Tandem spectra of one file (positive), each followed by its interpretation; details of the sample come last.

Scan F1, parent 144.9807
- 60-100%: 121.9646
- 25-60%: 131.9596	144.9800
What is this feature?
Likely inorganic or metal-containing ion. RT = 565 s

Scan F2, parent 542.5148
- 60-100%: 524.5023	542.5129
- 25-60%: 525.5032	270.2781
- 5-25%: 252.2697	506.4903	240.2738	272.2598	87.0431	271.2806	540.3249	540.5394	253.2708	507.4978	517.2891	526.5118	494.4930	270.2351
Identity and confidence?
A weak lead: Cer 33:0;O3, C33H67NO4, [M+H]+. This scan alone may not settle the call. RT = 565 s.
Annotated peaks: 87.0431 C4H7O2+; 270.2781 C17H36NO+; 494.4930 C32H64NO2+ (CH4O2 lost); 506.4903 C33H64NO2+ (2 H2O lost); 524.5023 C33H66NO3+ (H2O lost); 542.5129 C33H68NO4+ (precursor)

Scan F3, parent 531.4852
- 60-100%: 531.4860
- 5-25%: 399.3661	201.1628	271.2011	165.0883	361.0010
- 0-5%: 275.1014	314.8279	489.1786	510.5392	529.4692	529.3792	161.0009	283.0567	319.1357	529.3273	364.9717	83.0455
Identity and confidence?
The ion is C32H64N2NaO2+. Another ion of the same compound would help confirm this. RT = 581 s

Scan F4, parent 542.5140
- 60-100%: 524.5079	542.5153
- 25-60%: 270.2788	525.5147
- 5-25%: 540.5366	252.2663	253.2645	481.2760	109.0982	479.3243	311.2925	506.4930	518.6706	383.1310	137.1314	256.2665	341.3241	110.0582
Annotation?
The ion is C33H68NO4+. RT = 566 s

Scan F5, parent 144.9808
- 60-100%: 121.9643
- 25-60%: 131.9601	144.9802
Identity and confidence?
Likely inorganic or metal-containing ion. RT = 560 s

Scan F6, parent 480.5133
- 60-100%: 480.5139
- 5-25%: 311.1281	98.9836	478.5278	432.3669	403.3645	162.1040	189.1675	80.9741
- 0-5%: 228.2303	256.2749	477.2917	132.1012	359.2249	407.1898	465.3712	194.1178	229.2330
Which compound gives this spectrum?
Ion formula probably C32H66NO+. This scan alone may not settle the call. RT = 568 s

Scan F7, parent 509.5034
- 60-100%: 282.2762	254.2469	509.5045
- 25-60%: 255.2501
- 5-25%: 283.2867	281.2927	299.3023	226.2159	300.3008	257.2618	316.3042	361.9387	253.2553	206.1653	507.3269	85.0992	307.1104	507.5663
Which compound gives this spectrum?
Ion formula probably C32H65N2O2+. This scan alone may not settle the call. RT = 581 s

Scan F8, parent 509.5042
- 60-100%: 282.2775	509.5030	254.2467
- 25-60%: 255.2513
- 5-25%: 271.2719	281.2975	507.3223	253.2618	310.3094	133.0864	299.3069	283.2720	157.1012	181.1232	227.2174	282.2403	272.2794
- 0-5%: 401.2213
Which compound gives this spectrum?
Ion formula probably C32H65N2O2+. This scan alone may not settle the call. RT = 582 s.
Annotated peaks: 157.1012 C12H13+; 253.2618 C16H33N2+; 254.2467 C16H32NO+; 282.2775 C18H36NO+; 299.3069 C18H39N2O+; 310.3094 C20H40NO+; 509.5030 C32H65N2O2+ (precursor)
Ranked candidates for C32H64N2O2 [M+H]+: N-[2-(tetradecanoylamino)ethyl]hexadecanamide, CCCCCCCCCCCCCCCC(=O)NCCNC(=O)CCCCCCCCCCCCC 0.11; N-[4-(tetradecanoylamino)butyl]tetradecanamide, CCCCCCCCCCCCCC(=O)NCCCCNC(=O)CCCCCCCCCCCCC 0.03; not listed 0.86

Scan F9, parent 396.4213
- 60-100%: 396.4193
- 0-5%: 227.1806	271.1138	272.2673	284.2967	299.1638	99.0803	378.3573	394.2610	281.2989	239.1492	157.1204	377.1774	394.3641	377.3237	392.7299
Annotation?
Ion formula probably C26H54NO+. This scan alone may not settle the call. RT = 564 s

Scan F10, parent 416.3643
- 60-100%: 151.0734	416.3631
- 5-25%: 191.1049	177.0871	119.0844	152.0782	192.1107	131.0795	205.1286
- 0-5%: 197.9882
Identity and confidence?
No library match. Formula candidates: C26H46N3O+, score 0.15. Low-mass fragments fit 119.0844 C9H11+. RT = 565 s

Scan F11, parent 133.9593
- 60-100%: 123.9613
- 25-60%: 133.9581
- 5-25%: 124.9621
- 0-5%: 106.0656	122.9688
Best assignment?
Likely inorganic or metal-containing ion. RT = 574 s

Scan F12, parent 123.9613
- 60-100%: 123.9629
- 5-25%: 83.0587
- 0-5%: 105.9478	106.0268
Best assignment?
Likely inorganic or metal-containing ion. This scan alone may not settle the call. RT = 568 s

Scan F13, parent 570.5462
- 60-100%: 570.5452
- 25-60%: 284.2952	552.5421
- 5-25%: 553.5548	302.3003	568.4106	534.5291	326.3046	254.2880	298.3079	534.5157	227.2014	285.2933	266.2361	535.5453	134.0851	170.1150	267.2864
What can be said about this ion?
Ion formula probably C35H72NO4+. RT = 580 s

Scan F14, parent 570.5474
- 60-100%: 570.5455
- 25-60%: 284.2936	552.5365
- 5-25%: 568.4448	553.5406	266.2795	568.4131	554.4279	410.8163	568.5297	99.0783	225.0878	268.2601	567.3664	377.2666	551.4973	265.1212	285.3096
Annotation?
Ion formula probably C35H72NO4+. RT = 575 s

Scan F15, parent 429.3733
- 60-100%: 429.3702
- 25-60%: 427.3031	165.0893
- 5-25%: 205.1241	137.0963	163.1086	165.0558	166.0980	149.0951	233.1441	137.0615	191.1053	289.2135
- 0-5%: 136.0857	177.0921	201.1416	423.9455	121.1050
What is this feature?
The ion is C29H49O2+. RT = 580 s

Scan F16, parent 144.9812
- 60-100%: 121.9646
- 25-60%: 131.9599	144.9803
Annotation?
Likely inorganic or metal-containing ion. RT = 561 s

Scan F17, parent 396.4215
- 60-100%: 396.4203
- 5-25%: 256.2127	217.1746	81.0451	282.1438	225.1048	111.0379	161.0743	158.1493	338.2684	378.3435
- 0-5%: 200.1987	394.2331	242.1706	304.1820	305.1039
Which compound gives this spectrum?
Ion formula probably C26H54NO+. This scan alone may not settle the call. RT = 565 s

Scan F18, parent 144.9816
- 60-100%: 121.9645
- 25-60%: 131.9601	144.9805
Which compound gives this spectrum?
Likely inorganic or metal-containing ion. RT = 562 s

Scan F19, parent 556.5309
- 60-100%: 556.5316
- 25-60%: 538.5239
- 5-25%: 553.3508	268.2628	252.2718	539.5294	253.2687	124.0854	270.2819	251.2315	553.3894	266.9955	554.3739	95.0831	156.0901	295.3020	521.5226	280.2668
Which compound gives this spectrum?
Ion formula probably C34H70NO4+. Some main peaks are unassigned, so the spectrum may be mixed. RT = 561 s

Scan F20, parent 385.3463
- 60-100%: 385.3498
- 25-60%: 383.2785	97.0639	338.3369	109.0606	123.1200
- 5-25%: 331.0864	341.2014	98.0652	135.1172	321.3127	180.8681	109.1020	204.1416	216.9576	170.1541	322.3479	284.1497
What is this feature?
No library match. Formula: undetermined. Low-mass fragments fit 170.1541 C10H20NO+, 135.1172 C10H15+, 109.1020 C8H13+. RT = 563 s

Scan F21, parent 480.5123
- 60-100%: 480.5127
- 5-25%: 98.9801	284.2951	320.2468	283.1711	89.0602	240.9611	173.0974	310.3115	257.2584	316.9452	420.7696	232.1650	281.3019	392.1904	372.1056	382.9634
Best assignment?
Ion formula probably C32H66NO+. This scan alone may not settle the call. RT = 566 s

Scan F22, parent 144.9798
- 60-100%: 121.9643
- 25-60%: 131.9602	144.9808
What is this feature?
Likely inorganic or metal-containing ion. RT = 562 s

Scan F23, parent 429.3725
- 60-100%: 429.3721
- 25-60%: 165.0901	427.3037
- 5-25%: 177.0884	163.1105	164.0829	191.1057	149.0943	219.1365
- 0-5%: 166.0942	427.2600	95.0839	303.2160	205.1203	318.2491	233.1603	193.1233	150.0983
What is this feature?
The ion is C29H49O2+. This scan alone may not settle the call. RT = 582 s.
Annotated peaks: 163.1105 C11H15O+; 164.0829 C10H12O2+•; 165.0901 C10H13O2+; 191.1057 C12H15O2+; 219.1365 C14H19O2+; 429.3721 C29H49O2+ (precursor)

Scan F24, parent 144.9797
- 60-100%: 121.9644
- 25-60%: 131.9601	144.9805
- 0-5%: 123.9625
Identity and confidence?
Likely inorganic or metal-containing ion. RT = 564 s

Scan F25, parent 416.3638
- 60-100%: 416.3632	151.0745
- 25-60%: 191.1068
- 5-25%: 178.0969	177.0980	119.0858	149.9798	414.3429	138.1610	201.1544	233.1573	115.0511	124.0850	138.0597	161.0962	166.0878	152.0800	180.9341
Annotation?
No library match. Formula: undetermined. Low-mass fragments fit 119.0858 C9H11+. RT = 564 s

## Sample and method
Species: Homo sapiens
Instrument: maXis impact HD
Study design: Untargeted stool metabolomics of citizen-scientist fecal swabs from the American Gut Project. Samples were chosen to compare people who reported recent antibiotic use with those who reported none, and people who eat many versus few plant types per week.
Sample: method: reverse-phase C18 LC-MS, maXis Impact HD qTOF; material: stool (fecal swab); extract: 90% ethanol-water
Study: American Gut Phase 1 - Metabolomics
Tags: human, stool, fecal, metabolome
